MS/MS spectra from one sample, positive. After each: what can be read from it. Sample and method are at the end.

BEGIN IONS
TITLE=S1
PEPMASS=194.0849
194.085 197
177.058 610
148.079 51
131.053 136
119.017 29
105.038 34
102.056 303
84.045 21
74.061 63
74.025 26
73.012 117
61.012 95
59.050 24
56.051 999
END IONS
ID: Tentatively 2-amino-4-(3-hydroxypropylsulfanyl)butanoic acid, NC(CCSCCCO)C(=O)O (C7H15NO3S, [M+H]+). Class: Carboxylic acids and derivatives. Confidence 0.57.
Fragment ions: m/z 56.051 C3H6N+ (C4H10O3S lost); m/z 61.012 C2H5S+ (C5H11NO3 lost); m/z 73.012 C3H5S+ (C4H11NO3 lost); m/z 74.061 C3H8NO+ (C4H8O2S lost); m/z 102.056 C4H8NO2+ (C3H8OS lost); m/z 131.053 C6H11OS+ (CH5NO2 lost); m/z 148.079 C6H14NOS+ (CH2O2 lost); m/z 177.058 C7H13O3S+ (NH3 lost); m/z 194.085 C7H16NO3S+ (precursor)
Chance of each structure for C7H15NO3S [M+H]+: 0.57 2-amino-4-(3-hydroxypropylsulfanyl)butanoic acid, NC(CCSCCCO)C(=O)O; 0.21 2-amino-4-(1-hydroxypropan-2-ylsulfanyl)butanoic acid, CC(CO)SCCC(N)C(=O)O; 0.22 other

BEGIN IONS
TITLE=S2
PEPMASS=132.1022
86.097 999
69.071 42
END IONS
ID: [M+H]+ of C6H13NO2; a weak lead is Isoleucine, CCC(C)C(N)C(=O)O or something close to it. Class: Carboxylic acids and derivatives. Confidence 0.53.
Fragment ions: m/z 69.071 C5H9+ (CH5NO2 lost); m/z 86.097 C5H12N+ (CH2O2 lost)
Chance of each structure for C6H13NO2 [M+H]+: 0.53 Isoleucine, CCC(C)C(N)C(=O)O; 0.09 Leucine, CC(C)CC(N)C(=O)O; 0.03 Norleucine, CCCCC(N)C(=O)O; 0.35 other

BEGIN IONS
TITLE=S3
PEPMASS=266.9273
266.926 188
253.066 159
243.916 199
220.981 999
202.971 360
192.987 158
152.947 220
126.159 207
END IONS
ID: Likely inorganic or metal-containing ion. Confidence 0.80.
